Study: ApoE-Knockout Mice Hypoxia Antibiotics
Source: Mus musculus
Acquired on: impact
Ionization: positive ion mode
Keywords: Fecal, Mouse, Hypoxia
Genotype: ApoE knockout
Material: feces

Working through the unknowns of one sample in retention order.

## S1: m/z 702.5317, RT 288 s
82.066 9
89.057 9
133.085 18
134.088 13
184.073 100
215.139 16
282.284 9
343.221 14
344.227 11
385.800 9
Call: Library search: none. No formula scored well. By mass alone: 82.066 C5H8N+.

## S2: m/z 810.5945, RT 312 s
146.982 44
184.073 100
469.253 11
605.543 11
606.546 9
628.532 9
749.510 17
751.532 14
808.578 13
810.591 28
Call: Probably PC 38:4, C46H84NO8P, as [M+H]+.
Peak formulas, by exact mass: m/z 751.532 C43H76O8P+ (C3H9N lost); m/z 628.532 C40H70NO4+; m/z 606.546 C38H72NO4+; m/z 184.073 C5H15NO4P+

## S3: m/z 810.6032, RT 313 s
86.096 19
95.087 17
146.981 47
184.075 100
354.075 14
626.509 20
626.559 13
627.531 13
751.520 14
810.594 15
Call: Probably PC 38:4, C46H84NO8P, as [M+H]+.
Peak formulas, by exact mass: m/z 810.594 C46H85NO8P+ (precursor); m/z 626.509 C33H73NO7P+; m/z 95.087 C7H11+; m/z 86.096 C5H12N+

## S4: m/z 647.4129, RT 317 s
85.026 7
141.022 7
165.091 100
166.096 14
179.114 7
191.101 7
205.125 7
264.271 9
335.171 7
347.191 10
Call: Best ion formula, uncertain: C37H59O9+. Likely class: Prenol lipids.
Peak formulas, by exact mass: m/z 335.171 C15H27O8+; m/z 165.091 C10H13O2+
Structure candidates for C37H58O9 [M+H]+, most likely first: Cc1c(C)c2c(c(C)c1OC(=O)COC1=C(O)C(C(O)CO)OC1=O)CCC(C)(CCCC(C)CCCC(C)CCCC(C)C)O2, p=8%; Cc1c(C)c2c(c(C)c1OC(=O)COC1=C(O)C(=O)OC1C(O)CO)CCC(C)(CCCC(C)CCCC(C)CCCC(C)C)O2, p=6%; something else, p=86%

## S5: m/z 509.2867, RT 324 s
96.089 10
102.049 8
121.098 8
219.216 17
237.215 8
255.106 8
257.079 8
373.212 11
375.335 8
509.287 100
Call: Best ion formula, uncertain: C29H42NaO6+. A better scan would help confirm this.

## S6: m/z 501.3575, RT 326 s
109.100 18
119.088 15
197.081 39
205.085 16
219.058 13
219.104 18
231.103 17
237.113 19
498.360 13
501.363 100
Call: Best ion formula, uncertain: C31H49O5+.

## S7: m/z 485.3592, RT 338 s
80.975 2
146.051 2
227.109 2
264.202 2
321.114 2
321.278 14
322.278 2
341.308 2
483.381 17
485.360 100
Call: The ion is C29H50NaO4+. This ion alone may not settle the call.

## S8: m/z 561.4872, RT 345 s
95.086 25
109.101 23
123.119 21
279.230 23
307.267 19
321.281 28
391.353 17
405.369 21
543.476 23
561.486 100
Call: Best ion formula, uncertain: C36H65O4+. A better scan would help confirm this.

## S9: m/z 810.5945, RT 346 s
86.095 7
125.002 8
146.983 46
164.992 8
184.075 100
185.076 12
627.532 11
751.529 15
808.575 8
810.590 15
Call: Probably PC 38:4, C46H84NO8P, as [M+H]+.
Peak formulas, by exact mass: m/z 751.529 C43H76O8P+ (C3H9N lost)

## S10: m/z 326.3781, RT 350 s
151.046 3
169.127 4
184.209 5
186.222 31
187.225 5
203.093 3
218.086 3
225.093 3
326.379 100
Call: Tentatively Didecyl-dimethylammonium, CCCCCCCCCC[N+](C)(C)CCCCCCCCCC or a related isomer (C22H48N, [M]+). Likely class: Organonitrogen compounds.
Peak formulas, by exact mass: m/z 326.379 C22H48N+ (precursor); m/z 186.222 C12H28N+
Structure candidates for C22H48N [M]+, most likely first: Didecyl-dimethylammonium, CCCCCCCCCC[N+](C)(C)CCCCCCCCCC, p=62%; something else, p=38%

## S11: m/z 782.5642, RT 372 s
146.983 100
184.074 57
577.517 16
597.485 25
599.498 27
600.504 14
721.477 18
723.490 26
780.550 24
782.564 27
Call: Probably PC 34:1, C42H82NO8P, as [M+Na]+.
Peak formulas, by exact mass: m/z 782.564 C42H82NNaO8P+ (precursor); m/z 723.490 C39H73NaO8P+ (C3H9N lost); m/z 146.983 C2H5NaO4P+

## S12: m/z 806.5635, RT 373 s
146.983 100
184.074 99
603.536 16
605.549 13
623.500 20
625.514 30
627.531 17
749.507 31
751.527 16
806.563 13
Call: Best ion formula, uncertain: C46H81NO8P+.
Peak formulas, by exact mass: m/z 806.563 C46H81NO8P+ (precursor); m/z 751.527 C43H76O8P+ (C3H5N lost); m/z 605.549 C39H73O4+; m/z 603.536 C39H71O4+; m/z 184.074 C5H15NO4P+

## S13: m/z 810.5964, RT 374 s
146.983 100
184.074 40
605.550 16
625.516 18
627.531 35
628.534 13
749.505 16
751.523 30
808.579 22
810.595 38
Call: The ion is C46H85NO8P+. Likely class: Glycerophospholipids. A better scan would help confirm this.
Peak formulas, by exact mass: m/z 810.595 C46H85NO8P+ (precursor); m/z 751.523 C43H76O8P+ (C3H9N lost); m/z 605.550 C39H73O4+; m/z 184.074 C5H15NO4P+

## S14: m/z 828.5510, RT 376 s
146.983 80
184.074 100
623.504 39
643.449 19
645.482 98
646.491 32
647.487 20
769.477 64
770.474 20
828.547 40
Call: Best ion formula, uncertain: C46H80NNaO8P+. Likely class: Glycerophospholipids.
Peak formulas, by exact mass: m/z 828.547 C46H80NNaO8P+ (precursor); m/z 770.474 C42H70NNaO8P+ (C4H10 lost); m/z 769.477 C43H71NaO8P+ (C3H9N lost); m/z 646.491 C37H70NNaO4P+; m/z 146.983 C2H5NaO4P+

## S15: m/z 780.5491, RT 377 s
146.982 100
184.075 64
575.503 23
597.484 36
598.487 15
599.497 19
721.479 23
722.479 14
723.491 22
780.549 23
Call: A weak lead: PC 34:2, C42H80NO8P, [M+Na]+.
Peak formulas, by exact mass: m/z 780.549 C42H80NNaO8P+ (precursor); m/z 723.491 C39H73NaO8P+ (C3H7N lost); m/z 722.479 C38H70NNaO8P+ (C4H10 lost); m/z 721.479 C39H71NaO8P+ (C3H9N lost); m/z 146.982 C2H5NaO4P+

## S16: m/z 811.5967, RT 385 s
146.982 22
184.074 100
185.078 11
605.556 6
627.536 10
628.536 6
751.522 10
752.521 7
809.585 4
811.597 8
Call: Best ion formula, uncertain: C45H84N2O8P+. A better scan would help confirm this.
Peak formulas, by exact mass: m/z 811.597 C45H84N2O8P+ (precursor); m/z 752.521 C42H75NO8P+ (C3H9N lost); m/z 184.074 C5H15NO4P+

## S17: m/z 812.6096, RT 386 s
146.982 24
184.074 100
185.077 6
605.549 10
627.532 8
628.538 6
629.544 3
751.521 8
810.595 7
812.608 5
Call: Ion C46H87NO8P+, likely [M+H]+ of C46H86NO8P; structure open. Likely class: Glycerophospholipids.
Peak formulas, by exact mass: m/z 627.532 C41H71O4+; m/z 605.549 C39H73O4+; m/z 184.074 C5H15NO4P+

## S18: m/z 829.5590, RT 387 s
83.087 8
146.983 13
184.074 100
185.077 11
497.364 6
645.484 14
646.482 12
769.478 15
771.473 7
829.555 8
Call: Best ion formula, uncertain: C46H80NNaO8P+. The selected precursor is its M+1 isotope peak.

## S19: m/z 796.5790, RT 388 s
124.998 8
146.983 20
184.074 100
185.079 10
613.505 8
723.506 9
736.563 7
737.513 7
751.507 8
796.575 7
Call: Best ion formula, uncertain: C45H83NO8P+.
Peak formulas, by exact mass: m/z 737.513 C42H74O8P+ (C3H9N lost); m/z 736.563 C43H79NO6P+ (C2H4O2 lost); m/z 184.074 C5H15NO4P+; m/z 146.983 C4H4O4P+

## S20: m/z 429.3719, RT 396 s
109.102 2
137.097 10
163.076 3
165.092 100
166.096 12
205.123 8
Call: Ion C29H49O2+, likely [M+H]+ of C29H48O2; structure open. Likely class: Prenol lipids.
Peak formulas, by exact mass: m/z 205.123 C13H17O2+; m/z 165.092 C10H13O2+; m/z 137.097 C9H13O+
Structure candidates for C29H48O2 [M+H]+, most likely first: Cc1c(C)c2c(c(C)c1O)CCC(C)(C=CCC(C)CCCC(C)CCCC(C)C)O2, p=19%; Cc1c(C)c2c(c(C)c1O)CCC(C)(CCCC(C)CCCC(C)CCC1CC1C)O2, p=5%; C=C(C)C(CCC(C)CCCC(C)C)CCC1(C)CCc2c(C)c(O)c(C)c(C)c2O1, p=4%; CCCCCCCCCCCCCC=CCC1(C)CCc2c(C)c(O)c(C)c(C)c2O1, p=3%; something else, p=69%

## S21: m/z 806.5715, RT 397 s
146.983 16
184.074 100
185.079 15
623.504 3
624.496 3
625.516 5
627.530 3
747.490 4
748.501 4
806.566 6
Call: Ion C46H81NO8P+, likely [M+H]+ of C46H80NO8P; structure open. Likely class: Glycerophospholipids.
Peak formulas, by exact mass: m/z 806.566 C46H81NO8P+ (precursor); m/z 184.074 C5H15NO4P+; m/z 146.983 C4H4O4P+

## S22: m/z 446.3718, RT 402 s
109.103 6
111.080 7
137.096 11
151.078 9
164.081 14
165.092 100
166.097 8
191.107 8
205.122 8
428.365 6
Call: Best ion formula, uncertain: C29H49O3+. The selected precursor is its M+1 isotope peak.

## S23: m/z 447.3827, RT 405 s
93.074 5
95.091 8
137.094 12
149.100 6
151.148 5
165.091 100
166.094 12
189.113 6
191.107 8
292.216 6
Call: Tentatively Cc1c(C)c2c(c(C)c1O)CCC(C)(CCCC(C)CC(O)CC(C)CCCC(C)C)O2 or a related isomer (C29H50O3, [M+H]+). Likely class: Prenol lipids.
Peak formulas, by exact mass: m/z 191.107 C12H15O2+; m/z 165.091 C10H13O2+; m/z 151.148 C11H19+
Structure candidates for C29H50O3 [M+H]+, most likely first: Cc1c(C)c2c(c(C)c1O)CCC(C)(CCCC(C)CC(O)CC(C)CCCC(C)C)O2, p=34%; 13-hydroxy-alpha-tocopherol, Cc1c(C)c2c(c(C)c1O)CCC(C)(CCCC(C)CCCC(C)CCCC(C)CO)O2, p=9%; Cc1c(C)c2c(c(C)c1O)CCC(C)(CCCCCCCCCCCCCCCCO)O2, p=8%; Cc1c(C)c2c(c(C)c1O)CCC(C)(CCCC(C)CCCC(C)CCCC(C)(C)O)O2, p=6%; Cc1c(C)c2c(c(C)c1O)CCC(C)(COCCC(C)CCCC(C)CCCC(C)C)O2, p=6%; something else, p=37%

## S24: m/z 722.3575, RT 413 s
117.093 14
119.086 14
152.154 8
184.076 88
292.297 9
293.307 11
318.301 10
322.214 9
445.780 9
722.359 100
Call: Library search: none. No formula scored well. By mass alone: 119.086 C9H11+, 117.093 C6H13O2+.

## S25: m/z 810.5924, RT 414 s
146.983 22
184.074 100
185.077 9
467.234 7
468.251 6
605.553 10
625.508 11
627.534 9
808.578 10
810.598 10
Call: Ion C46H85NO8P+, likely [M+H]+ of C46H84NO8P; structure open. Likely class: Glycerophospholipids. A better scan would help confirm this.
Peak formulas, by exact mass: m/z 810.598 C46H85NO8P+ (precursor); m/z 627.534 C41H71O4+; m/z 605.553 C39H73O4+; m/z 468.251 C24H39NO6P+; m/z 184.074 C5H15NO4P+

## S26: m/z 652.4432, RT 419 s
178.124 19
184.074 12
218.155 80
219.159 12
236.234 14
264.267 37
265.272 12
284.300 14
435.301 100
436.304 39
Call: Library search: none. No formula scored well.

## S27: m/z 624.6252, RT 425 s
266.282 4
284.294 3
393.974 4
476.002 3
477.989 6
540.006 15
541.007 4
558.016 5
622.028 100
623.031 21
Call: Best ion formula, uncertain: C40H82NO3+. Much of the strong signal is not assigned to this ion.

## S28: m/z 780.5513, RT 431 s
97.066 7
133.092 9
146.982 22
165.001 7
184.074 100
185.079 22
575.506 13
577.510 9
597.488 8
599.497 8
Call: Ion C44H79NO8P+, likely [M+H]+ of C44H78NO8P; structure open. Likely class: Glycerophospholipids.
Peak formulas, by exact mass: m/z 575.506 C37H67O4+; m/z 184.074 C5H15NO4P+; m/z 97.066 C6H9O+

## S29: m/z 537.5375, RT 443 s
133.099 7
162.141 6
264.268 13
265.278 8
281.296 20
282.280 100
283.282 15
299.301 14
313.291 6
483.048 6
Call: Tentatively N-[2-(hexadecanoylamino)ethyl]hexadecanamide, CCCCCCCCCCCCCCCC(=O)NCCNC(=O)CCCCCCCCCCCCCCC or a related isomer (C34H68N2O2, [M+H]+). Likely class: Fatty Acyls.
Peak formulas, by exact mass: m/z 282.280 C18H36NO+; m/z 281.296 C18H37N2+; m/z 264.268 C18H34N+; m/z 133.099 C5H13N2O2+
Structure candidates for C34H68N2O2 [M+H]+, most likely first: N-[2-(hexadecanoylamino)ethyl]hexadecanamide, CCCCCCCCCCCCCCCC(=O)NCCNC(=O)CCCCCCCCCCCCCCC, p=65%; something else, p=35%

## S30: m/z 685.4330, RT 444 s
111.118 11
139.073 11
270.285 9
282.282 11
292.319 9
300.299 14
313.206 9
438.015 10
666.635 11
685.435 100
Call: Best ion formula, uncertain: C42H63NaO4P+. This ion alone may not settle the call.

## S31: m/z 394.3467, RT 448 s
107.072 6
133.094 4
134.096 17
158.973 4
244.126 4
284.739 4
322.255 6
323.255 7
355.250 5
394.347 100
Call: Likely DODPA, CC(C)(C)CC(C)(C)c1ccc(Nc2ccc(C(C)(C)CC(C)(C)C)cc2)cc1 (C28H43N, [M+H]+).

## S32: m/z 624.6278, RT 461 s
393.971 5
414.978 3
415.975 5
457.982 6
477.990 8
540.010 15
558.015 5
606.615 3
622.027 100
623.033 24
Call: Best ion formula, uncertain: C40H82NO3+. Much of the strong signal is not assigned to this ion.

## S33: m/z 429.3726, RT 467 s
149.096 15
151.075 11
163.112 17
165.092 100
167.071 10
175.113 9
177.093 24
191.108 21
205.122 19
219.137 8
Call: Best ion formula, uncertain: C29H49O2+.
Peak formulas, by exact mass: m/z 219.137 C14H19O2+; m/z 205.122 C13H17O2+; m/z 191.108 C12H15O2+; m/z 175.113 C12H15O+; m/z 165.092 C10H13O2+; m/z 163.112 C11H15O+; m/z 151.075 C9H11O2+; m/z 149.096 C10H13O+
Structure candidates, most likely first: Cc1c(C)c2c(c(C)c1O)C=CC(C)(CCCC(C)CCCC(C)CCCC(C)C)O2 as [M+H]+, p=30%; Tocopherylquinone, CC1=C(C)C(=O)C(CCC(C)(O)CCCC(C)CCCC(C)CCCC(C)C)=C(C)C1=O as [M+H-H2O]+, p=7%; something else, p=63%

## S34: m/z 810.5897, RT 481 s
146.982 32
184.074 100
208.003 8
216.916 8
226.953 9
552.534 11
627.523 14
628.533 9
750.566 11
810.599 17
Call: The ion is C44H86NNaO8P+. A better scan would help confirm this.
Peak formulas, by exact mass: m/z 810.599 C44H86NNaO8P+ (precursor); m/z 552.534 C35H70NO3+; m/z 146.982 C2H5NaO4P+
